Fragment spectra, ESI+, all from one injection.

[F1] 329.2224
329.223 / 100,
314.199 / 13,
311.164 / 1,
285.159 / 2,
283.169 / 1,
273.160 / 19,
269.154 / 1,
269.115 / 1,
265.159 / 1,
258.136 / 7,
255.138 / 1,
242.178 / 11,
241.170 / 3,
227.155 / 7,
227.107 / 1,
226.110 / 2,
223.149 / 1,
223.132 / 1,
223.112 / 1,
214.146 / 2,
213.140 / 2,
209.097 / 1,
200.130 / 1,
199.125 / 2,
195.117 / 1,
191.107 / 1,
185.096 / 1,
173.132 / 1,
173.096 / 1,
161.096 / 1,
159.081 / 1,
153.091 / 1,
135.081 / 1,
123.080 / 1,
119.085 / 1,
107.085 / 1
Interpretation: C20H29N2O2+; most likely C20H28N2O2 as [M+H]+. No structure assigned. (p = 0.71). tR 493 s.
Peaks: 329.223 C20H29N2O2+ precursor | 314.199 C19H26N2O2+• | 285.159 C17H21N2O2+ (C3H8 lost) | 283.169 C19H23O2+ (CH6N2 lost) | 273.160 C16H21N2O2+ (C4H8 lost) | 269.154 C18H21O2+ (C2H8N2 lost) | 258.136 C15H18N2O2+• | 242.178 C16H22N2+• | 241.170 C16H21N2+ (C4H8O2 lost) | 227.155 C15H19N2+ | 227.107 C15H15O2+ | 226.110 C14H14N2O+• | 214.146 C14H18N2+• | 191.107 C12H15O2+ | 185.096 C13H13O+ | 173.096 C12H13O+ | 153.091 C9H13O2+ | 135.081 C9H11O+

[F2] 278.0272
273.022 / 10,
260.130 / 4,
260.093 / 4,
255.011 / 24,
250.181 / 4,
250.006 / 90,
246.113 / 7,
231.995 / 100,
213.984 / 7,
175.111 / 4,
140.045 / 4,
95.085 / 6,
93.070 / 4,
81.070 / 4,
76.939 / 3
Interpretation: Likely metal adduct ion. (p = 0.59). tR 506 s.

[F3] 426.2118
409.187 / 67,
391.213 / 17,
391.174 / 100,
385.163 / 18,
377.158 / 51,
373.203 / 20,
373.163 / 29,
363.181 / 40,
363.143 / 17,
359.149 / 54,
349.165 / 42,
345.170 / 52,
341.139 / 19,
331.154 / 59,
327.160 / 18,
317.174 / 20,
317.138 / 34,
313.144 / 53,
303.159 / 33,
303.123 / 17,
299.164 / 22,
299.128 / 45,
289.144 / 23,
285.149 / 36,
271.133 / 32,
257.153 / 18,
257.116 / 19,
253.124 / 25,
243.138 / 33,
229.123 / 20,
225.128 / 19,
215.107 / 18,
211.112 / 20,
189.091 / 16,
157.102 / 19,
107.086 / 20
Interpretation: C21H32NO8+; most likely C21H28O8 as [M+NH4]+. No structure assigned. (p = 0.95). tR 449 s.
Peaks: 363.181 C20H27O6+ (CH5NO2 lost) | 359.149 C20H23O6+ (CH9NO2 lost) | 349.165 C19H25O6+ (C2H7NO2 lost) | 345.170 C20H25O5+ (CH7NO3 lost) | 341.139 C20H21O5+ (CH11NO3 lost) | 331.154 C19H23O5+ (C2H9NO3 lost) | 327.160 C20H23O4+ (CH9NO4 lost) | 317.174 C19H25O4+ | 317.138 C18H21O5+ | 313.144 C19H21O4+ | 303.159 C18H23O4+ | 299.164 C19H23O3+ | 299.128 C18H19O4+ | 289.144 C17H21O4+ | 285.149 C18H21O3+ | 257.153 C17H21O2+ | 243.138 C16H19O2+ | 229.123 C15H17O2+ | 225.128 C16H17O+ | 215.107 C14H15O2+ | 211.112 C15H15O+ | 189.091 C12H13O2+ | 157.102 C12H13+ | 107.086 C8H11+

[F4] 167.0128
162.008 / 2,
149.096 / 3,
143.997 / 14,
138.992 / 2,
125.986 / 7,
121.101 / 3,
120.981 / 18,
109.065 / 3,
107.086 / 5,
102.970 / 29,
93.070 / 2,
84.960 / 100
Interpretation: Likely inorganic or metal-containing ion. (p = 0.80). tR 453 s.

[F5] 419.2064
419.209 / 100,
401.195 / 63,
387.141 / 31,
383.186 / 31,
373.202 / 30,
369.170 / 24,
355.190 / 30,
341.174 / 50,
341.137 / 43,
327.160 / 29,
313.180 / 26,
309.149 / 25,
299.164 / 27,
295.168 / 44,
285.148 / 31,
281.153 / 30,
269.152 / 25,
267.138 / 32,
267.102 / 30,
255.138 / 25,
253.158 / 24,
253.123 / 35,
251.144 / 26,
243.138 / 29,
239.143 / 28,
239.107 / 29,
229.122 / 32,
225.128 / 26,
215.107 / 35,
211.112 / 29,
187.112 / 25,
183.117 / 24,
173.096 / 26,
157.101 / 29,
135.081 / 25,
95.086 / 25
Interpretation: Ion formula C23H31O7+; adduct and structure open. (p = 0.99). tR 479 s.
Peaks: 419.209 C23H31O7+ precursor | 383.186 C23H27O5+ (2 H2O lost) | 373.202 C22H29O5+ (CH2O2 lost) | 369.170 C22H25O5+ (CH6O2 lost) | 355.190 C22H27O4+ (CH2O2 + H2O lost) | 327.160 C20H23O4+ (C3H8O3 lost) | 313.180 C20H25O3+ | 309.149 C20H21O3+ | 299.164 C19H23O3+ | 285.148 C18H21O3+ | 267.138 C18H19O2+ | 255.138 C17H19O2+ | 253.158 C18H21O+ | 253.123 C17H17O2+ | 243.138 C16H19O2+ | 239.143 C17H19O+ | 239.107 C16H15O2+ | 229.122 C15H17O2+ | 225.128 C16H17O+ | 215.107 C14H15O2+ | 211.112 C15H15O+ | 187.112 C13H15O+ | 183.117 C14H15+ | 173.096 C12H13O+ | 157.101 C12H13+ | 135.081 C9H11O+ | 95.086 C7H11+
Possible structures for C23H30O7 [M+H]+ (probability): Picrasin B acetate, COC1=C(C)C2CC(=O)OC3CC4C(C)CC(OC(C)=O)C(=O)C4(C)C(C1=O)C32C: 0.15 | not listed: 0.85

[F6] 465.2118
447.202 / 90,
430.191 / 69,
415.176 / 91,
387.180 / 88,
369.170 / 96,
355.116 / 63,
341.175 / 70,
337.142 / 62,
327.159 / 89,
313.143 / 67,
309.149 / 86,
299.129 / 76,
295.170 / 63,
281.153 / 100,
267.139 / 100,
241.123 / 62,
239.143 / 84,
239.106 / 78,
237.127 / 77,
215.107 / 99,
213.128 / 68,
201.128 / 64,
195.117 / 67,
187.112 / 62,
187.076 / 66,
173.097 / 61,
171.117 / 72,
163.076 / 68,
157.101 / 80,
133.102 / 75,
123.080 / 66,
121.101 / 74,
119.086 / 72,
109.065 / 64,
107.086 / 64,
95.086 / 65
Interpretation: C24H33O9+; most likely C24H32O9 as [M+H]+. No structure assigned. (p = 0.83). tR 449 s.
Peaks: 447.202 C24H31O8+ (H2O lost) | 415.176 C23H27O7+ (CH6O2 lost) | 387.180 C22H27O6+ (C2H6O3 lost) | 369.170 C22H25O5+ (C2H8O4 lost) | 341.175 C21H25O4+ | 327.159 C20H23O4+ | 313.143 C19H21O4+ | 299.129 C18H19O4+ | 295.170 C20H23O2+ | 281.153 C19H21O2+ | 267.139 C18H19O2+ | 241.123 C16H17O2+ | 239.143 C17H19O+ | 239.106 C16H15O2+ | 237.127 C17H17O+ | 215.107 C14H15O2+ | 213.128 C15H17O+ | 201.128 C14H17O+ | 195.117 C15H15+ | 187.112 C13H15O+ | 187.076 C12H11O2+ | 173.097 C12H13O+ | 171.117 C13H15+ | 163.076 C10H11O2+ | 157.101 C12H13+ | 133.102 C10H13+ | 123.080 C8H11O+ | 121.101 C9H13+ | 119.086 C9H11+ | 109.065 C7H9O+ | 107.086 C8H11+ | 95.086 C7H11+

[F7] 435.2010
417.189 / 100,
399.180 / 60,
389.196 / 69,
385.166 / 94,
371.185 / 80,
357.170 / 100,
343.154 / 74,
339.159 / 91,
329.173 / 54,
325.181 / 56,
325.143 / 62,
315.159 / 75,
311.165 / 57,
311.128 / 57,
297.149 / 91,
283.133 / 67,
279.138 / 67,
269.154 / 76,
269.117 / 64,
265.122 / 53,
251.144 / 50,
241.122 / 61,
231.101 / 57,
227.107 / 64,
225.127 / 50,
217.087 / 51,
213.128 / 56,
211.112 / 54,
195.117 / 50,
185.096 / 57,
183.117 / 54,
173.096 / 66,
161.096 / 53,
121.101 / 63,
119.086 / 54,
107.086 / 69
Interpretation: Ion formula C23H31O8+; adduct and structure open. (p = 1.00). tR 447 s.
Peaks: 399.180 C23H27O6+ (2 H2O lost) | 389.196 C22H29O6+ (CH2O2 lost) | 371.185 C22H27O5+ (CH2O2 + H2O lost) | 357.170 C21H25O5+ (C2H6O3 lost) | 343.154 C20H23O5+ (C3H8O3 lost) | 339.159 C21H23O4+ (C2H8O4 lost) | 325.181 C21H25O3+ | 325.143 C20H21O4+ | 315.159 C19H23O4+ | 311.165 C20H23O3+ | 297.149 C19H21O3+ | 283.133 C18H19O3+ | 269.154 C18H21O2+ | 269.117 C17H17O3+ | 251.144 C18H19O+ | 241.122 C16H17O2+ | 231.101 C14H15O3+ | 227.107 C15H15O2+ | 225.127 C16H17O+ | 217.087 C13H13O3+ | 213.128 C15H17O+ | 211.112 C15H15O+ | 195.117 C15H15+ | 185.096 C13H13O+ | 183.117 C14H15+ | 173.096 C12H13O+ | 161.096 C11H13O+ | 121.101 C9H13+ | 119.086 C9H11+ | 107.086 C8H11+

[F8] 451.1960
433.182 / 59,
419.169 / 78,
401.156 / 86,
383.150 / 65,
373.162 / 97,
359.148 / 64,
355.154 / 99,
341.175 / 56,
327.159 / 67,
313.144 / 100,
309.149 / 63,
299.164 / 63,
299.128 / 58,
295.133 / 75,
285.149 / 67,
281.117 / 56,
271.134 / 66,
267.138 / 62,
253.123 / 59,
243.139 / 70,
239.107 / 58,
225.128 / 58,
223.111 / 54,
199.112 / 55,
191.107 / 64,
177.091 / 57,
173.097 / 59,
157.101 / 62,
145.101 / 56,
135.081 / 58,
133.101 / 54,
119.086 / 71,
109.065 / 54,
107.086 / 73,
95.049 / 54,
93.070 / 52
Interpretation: C23H31O9+; most likely C23H30O9 as [M+H]+. No structure assigned. (p = 0.85). tR 434 s.
Peaks: 419.169 C22H27O8+ (CH4O lost) | 383.150 C22H23O6+ (CH8O3 lost) | 359.148 C20H23O6+ (C3H8O3 lost) | 355.154 C21H23O5+ (C2H8O4 lost) | 341.175 C21H25O4+ | 327.159 C20H23O4+ | 313.144 C19H21O4+ | 309.149 C20H21O3+ | 299.164 C19H23O3+ | 299.128 C18H19O4+ | 285.149 C18H21O3+ | 271.134 C17H19O3+ | 267.138 C18H19O2+ | 253.123 C17H17O2+ | 243.139 C16H19O2+ | 239.107 C16H15O2+ | 225.128 C16H17O+ | 223.111 C16H15O+ | 199.112 C14H15O+ | 191.107 C12H15O2+ | 177.091 C11H13O2+ | 173.097 C12H13O+ | 157.101 C12H13+ | 145.101 C11H13+ | 135.081 C9H11O+ | 133.101 C10H13+ | 119.086 C9H11+ | 109.065 C7H9O+ | 107.086 C8H11+ | 95.049 C6H7O+ | 93.070 C7H9+

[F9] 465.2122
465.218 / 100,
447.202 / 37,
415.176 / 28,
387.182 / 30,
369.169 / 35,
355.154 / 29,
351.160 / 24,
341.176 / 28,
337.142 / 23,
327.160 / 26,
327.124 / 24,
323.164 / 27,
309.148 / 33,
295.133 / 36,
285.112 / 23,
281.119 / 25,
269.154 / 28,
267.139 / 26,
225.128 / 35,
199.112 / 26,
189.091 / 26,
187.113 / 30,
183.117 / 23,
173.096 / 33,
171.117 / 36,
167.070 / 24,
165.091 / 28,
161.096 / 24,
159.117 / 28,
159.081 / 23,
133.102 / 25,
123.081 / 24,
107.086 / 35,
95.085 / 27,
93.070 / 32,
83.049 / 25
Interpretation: C24H33O9+; most likely C24H32O9 as [M+H]+. No structure assigned. (p = 0.85). tR 469 s.
Peaks: 465.218 C24H33O9+ precursor | 447.202 C24H31O8+ (H2O lost) | 415.176 C23H27O7+ (CH6O2 lost) | 369.169 C22H25O5+ (C2H8O4 lost) | 355.154 C21H23O5+ | 351.160 C22H23O4+ | 341.176 C21H25O4+ | 327.160 C20H23O4+ | 323.164 C21H23O3+ | 285.112 C17H17O4+ | 269.154 C18H21O2+ | 225.128 C16H17O+ | 199.112 C14H15O+ | 189.091 C12H13O2+ | 187.113 C13H15O+ | 183.117 C14H15+ | 173.096 C12H13O+ | 171.117 C13H15+ | 167.070 C9H11O3+ | 165.091 C10H13O2+ | 161.096 C11H13O+ | 159.117 C12H15+ | 159.081 C11H11O+ | 133.102 C10H13+ | 123.081 C8H11O+ | 107.086 C8H11+ | 95.085 C7H11+ | 93.070 C7H9+ | 83.049 C5H7O+

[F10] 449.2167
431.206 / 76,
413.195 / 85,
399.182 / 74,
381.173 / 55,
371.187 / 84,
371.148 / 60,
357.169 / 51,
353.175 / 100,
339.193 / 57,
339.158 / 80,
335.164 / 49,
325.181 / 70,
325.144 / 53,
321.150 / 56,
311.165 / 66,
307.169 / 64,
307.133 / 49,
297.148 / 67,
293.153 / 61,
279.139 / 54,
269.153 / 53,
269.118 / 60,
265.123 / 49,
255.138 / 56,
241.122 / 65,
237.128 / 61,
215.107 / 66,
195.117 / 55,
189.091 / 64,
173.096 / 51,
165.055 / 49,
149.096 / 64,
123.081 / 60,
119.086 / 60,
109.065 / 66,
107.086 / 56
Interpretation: C24H33O8+; most likely C24H32O8 as [M+H]+. No structure assigned. (p = 0.83). tR 458 s.
Peaks: 431.206 C24H31O7+ (H2O lost) | 413.195 C24H29O6+ (2 H2O lost) | 371.148 C21H23O6+ (C3H10O2 lost) | 357.169 C21H25O5+ (C3H8O3 lost) | 353.175 C22H25O4+ (C2H8O4 lost) | 339.158 C21H23O4+ | 335.164 C22H23O3+ | 311.165 C20H23O3+ | 307.169 C21H23O2+ | 297.148 C19H21O3+ | 269.118 C17H17O3+ | 255.138 C17H19O2+ | 241.122 C16H17O2+ | 237.128 C17H17O+ | 215.107 C14H15O2+ | 195.117 C15H15+ | 189.091 C12H13O2+ | 173.096 C12H13O+ | 165.055 C9H9O3+ | 149.096 C10H13O+ | 123.081 C8H11O+ | 119.086 C9H11+ | 109.065 C7H9O+ | 107.086 C8H11+
Possible structures for C24H32O8 [M+H]+ (probability): 6-Hydroxychrolactomycin, C=C1C(=O)C2(OC)C(=O)OC34CC(C)C(C(=O)O)=CC3CCCC(C)C(O)C(C)C1OC24: 0.11 | COC1=CC(C)C2CC3OC(=O)CC4(O)C(C)=C(OC)C(OC(C)=O)C(C2(C)C1=O)C34C (in silico): 0.07 | Atranone H, CC1=CCC2C(C)(CCC(C)=C3OC(=O)C4C3C1OC4(C)O)OC(=O)C(=O)C2(O)C(C)C: 0.04 | not listed: 0.78

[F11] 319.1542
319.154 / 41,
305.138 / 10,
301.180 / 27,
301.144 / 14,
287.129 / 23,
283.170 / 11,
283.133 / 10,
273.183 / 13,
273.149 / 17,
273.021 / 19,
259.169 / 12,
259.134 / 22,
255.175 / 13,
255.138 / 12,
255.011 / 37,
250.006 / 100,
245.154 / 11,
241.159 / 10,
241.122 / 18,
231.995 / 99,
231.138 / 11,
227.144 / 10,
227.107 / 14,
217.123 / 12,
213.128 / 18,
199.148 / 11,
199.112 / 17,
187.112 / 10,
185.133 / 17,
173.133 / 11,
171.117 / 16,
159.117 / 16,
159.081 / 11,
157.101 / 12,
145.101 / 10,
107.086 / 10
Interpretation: Ion formula C18H23O5+; adduct and structure open. This scan alone may not settle the call. tR 503 s.

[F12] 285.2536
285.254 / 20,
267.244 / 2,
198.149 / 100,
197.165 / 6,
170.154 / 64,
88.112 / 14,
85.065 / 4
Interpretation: Tentatively N,N'-dipentylhexanediamide, CCCCCNC(=O)CCCCC(=O)NCCCCC (C16H32N2O2, [M+H]+). Class: Fatty Acyls. (p = 0.59). tR 490 s.
Peaks: 285.254 C16H33N2O2+ precursor | 198.149 C11H20NO2+ (C5H13N lost) | 197.165 C11H21N2O+ (C5H12O lost) | 170.154 C10H20NO+ | 88.112 C5H14N+
Possible structures for C16H32N2O2 [M+H]+ (probability): N,N'-dipentylhexanediamide, CCCCCNC(=O)CCCCC(=O)NCCCCC: 0.59 | N,N'-bis(3-methylbutyl)hexanediamide, CC(C)CCNC(=O)CCCCC(=O)NCCC(C)C: 0.06 | not listed: 0.35

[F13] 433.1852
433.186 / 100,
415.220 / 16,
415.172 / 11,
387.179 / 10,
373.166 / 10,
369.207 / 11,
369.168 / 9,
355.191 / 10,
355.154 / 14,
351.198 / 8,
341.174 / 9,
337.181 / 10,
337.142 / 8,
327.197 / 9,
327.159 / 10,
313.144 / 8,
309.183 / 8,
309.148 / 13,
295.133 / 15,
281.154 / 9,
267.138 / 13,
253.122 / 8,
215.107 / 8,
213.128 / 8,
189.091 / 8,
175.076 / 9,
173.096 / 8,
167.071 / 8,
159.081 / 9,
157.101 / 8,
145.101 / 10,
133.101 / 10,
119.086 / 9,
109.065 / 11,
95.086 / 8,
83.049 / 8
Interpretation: Tentative composition C23H29O8+. (p = 0.85). tR 464 s.
Peaks: 433.186 C23H29O8+ precursor | 387.179 C22H27O6+ (CH2O2 lost) | 373.166 C21H25O6+ (C2H4O2 lost) | 355.191 C22H27O4+ (CH2O4 lost) | 355.154 C21H23O5+ (C2H6O3 lost) | 341.174 C21H25O4+ (C2H4O4 lost) | 337.181 C22H25O3+ (CH4O5 lost) | 327.197 C21H27O3+ | 327.159 C20H23O4+ | 313.144 C19H21O4+ | 309.148 C20H21O3+ | 295.133 C19H19O3+ | 281.154 C19H21O2+ | 267.138 C18H19O2+ | 253.122 C17H17O2+ | 215.107 C14H15O2+ | 213.128 C15H17O+ | 189.091 C12H13O2+ | 175.076 C11H11O2+ | 173.096 C12H13O+ | 167.071 C9H11O3+ | 159.081 C11H11O+ | 157.101 C12H13+ | 145.101 C11H13+ | 133.101 C10H13+ | 119.086 C9H11+ | 109.065 C7H9O+ | 95.086 C7H11+ | 83.049 C5H7O+
Possible structures for C23H28O8 [M+H]+ (probability): Salvinorin A, COC(=O)C1CC(OC(C)=O)C(=O)C2C1(C)CCC1C(=O)OC(c3ccoc3)CC12C: 0.24 | not listed: 0.76

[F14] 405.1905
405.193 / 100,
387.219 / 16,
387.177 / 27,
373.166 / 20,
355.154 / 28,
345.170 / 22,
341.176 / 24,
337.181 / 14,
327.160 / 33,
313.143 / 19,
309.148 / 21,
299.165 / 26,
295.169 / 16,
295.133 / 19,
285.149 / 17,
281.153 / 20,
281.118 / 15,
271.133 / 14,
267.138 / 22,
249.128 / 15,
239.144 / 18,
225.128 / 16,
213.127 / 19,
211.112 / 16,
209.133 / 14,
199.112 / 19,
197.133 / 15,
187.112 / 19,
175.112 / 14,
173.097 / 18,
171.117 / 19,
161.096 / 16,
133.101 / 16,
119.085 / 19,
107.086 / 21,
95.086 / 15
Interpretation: C22H29O7+; most likely C22H28O7 as [M+H]+. No structure assigned. (p = 0.83). tR 499 s.
Peaks: 405.193 C22H29O7+ precursor | 355.154 C21H23O5+ (CH6O2 lost) | 345.170 C20H25O5+ (C2H4O2 lost) | 341.176 C21H25O4+ (CH2O2 + H2O lost) | 327.160 C20H23O4+ (C2H6O3 lost) | 313.143 C19H21O4+ (C3H8O3 lost) | 309.148 C20H21O3+ (C2H8O4 lost) | 299.165 C19H23O3+ | 295.169 C20H23O2+ | 295.133 C19H19O3+ | 285.149 C18H21O3+ | 281.153 C19H21O2+ | 271.133 C17H19O3+ | 267.138 C18H19O2+ | 239.144 C17H19O+ | 225.128 C16H17O+ | 213.127 C15H17O+ | 211.112 C15H15O+ | 209.133 C16H17+ | 199.112 C14H15O+ | 197.133 C15H17+ | 187.112 C13H15O+ | 175.112 C12H15O+ | 173.097 C12H13O+ | 171.117 C13H15+ | 161.096 C11H13O+ | 133.101 C10H13+ | 119.085 C9H11+ | 107.086 C8H11+ | 95.086 C7H11+

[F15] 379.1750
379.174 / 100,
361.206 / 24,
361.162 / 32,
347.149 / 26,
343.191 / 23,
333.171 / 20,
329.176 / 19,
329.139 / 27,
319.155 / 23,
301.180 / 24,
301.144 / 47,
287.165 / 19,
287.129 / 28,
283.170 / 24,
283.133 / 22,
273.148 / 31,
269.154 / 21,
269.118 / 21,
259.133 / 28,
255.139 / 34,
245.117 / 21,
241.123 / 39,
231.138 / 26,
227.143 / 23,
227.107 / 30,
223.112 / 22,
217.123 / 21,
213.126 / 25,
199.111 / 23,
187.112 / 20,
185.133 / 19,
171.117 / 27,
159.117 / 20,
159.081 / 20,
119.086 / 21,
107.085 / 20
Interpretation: C20H27O7+; most likely C20H26O7 as [M+H]+. No structure assigned. (p = 0.88). tR 483 s.
Peaks: 379.174 C20H27O7+ precursor | 347.149 C19H23O6+ (CH4O lost) | 333.171 C19H25O5+ (CH2O2 lost) | 329.139 C19H21O5+ (CH6O2 lost) | 319.155 C18H23O5+ (C2H4O2 lost) | 301.180 C19H25O3+ (CH2O4 lost) | 301.144 C18H21O4+ (C2H6O3 lost) | 287.165 C18H23O3+ (C2H4O4 lost) | 287.129 C17H19O4+ (C3H8O3 lost) | 283.170 C19H23O2+ (CH4O5 lost) | 283.133 C18H19O3+ (C2H8O4 lost) | 273.148 C17H21O3+ | 269.154 C18H21O2+ | 269.118 C17H17O3+ | 259.133 C16H19O3+ | 245.117 C15H17O3+ | 241.123 C16H17O2+ | 231.138 C15H19O2+ | 227.143 C16H19O+ | 227.107 C15H15O2+ | 217.123 C14H17O2+ | 199.111 C14H15O+ | 187.112 C13H15O+ | 185.133 C14H17+ | 171.117 C13H15+ | 159.117 C12H15+ | 159.081 C11H11O+ | 119.086 C9H11+ | 107.085 C8H11+

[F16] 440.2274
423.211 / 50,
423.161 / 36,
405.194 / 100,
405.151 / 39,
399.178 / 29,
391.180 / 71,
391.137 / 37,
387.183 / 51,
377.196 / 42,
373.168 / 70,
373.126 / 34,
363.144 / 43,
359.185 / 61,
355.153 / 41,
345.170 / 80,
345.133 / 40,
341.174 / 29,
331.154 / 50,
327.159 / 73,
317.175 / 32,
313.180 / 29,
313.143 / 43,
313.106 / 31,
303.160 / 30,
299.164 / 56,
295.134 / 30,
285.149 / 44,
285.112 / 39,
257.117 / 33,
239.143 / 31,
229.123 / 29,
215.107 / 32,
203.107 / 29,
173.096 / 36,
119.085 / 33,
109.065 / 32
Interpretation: C22H34NO8+; most likely C22H30O8 as [M+NH4]+. No structure assigned. This scan alone may not settle the call. (p = 0.93). tR 455 s.
Peaks: 377.196 C21H29O6+ (CH5NO2 lost) | 363.144 C19H23O7+ (C3H11NO lost) | 359.185 C21H27O5+ (CH7NO3 lost) | 355.153 C21H23O5+ (CH11NO3 lost) | 345.170 C20H25O5+ (C2H9NO3 lost) | 345.133 C19H21O6+ (C3H13NO2 lost) | 331.154 C19H23O5+ | 327.159 C20H23O4+ | 317.175 C19H25O4+ | 313.180 C20H25O3+ | 313.143 C19H21O4+ | 303.160 C18H23O4+ | 299.164 C19H23O3+ | 295.134 C19H19O3+ | 239.143 C17H19O+ | 229.123 C15H17O2+ | 215.107 C14H15O2+ | 203.107 C13H15O2+ | 173.096 C12H13O+ | 119.085 C9H11+ | 109.065 C7H9O+

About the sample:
Source given for the study: environmental samples
Mass spectrometer: Q Exactive
Method: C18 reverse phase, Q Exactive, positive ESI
Extract: solid phase extraction (PPL), methanol
Material: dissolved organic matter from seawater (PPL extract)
Data set: Lab ETNP 2017 and 2018
